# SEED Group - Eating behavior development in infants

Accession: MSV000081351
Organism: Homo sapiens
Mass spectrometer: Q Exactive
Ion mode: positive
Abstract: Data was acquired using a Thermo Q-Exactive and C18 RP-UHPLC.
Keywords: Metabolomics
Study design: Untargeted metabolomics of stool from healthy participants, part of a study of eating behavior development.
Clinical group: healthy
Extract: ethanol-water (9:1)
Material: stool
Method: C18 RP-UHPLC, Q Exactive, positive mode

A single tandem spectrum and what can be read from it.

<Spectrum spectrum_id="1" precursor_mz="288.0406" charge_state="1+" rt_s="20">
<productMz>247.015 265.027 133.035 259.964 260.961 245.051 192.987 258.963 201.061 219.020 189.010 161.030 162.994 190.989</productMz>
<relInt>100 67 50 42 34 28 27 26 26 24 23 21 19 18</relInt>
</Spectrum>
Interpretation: No confident match or formula.
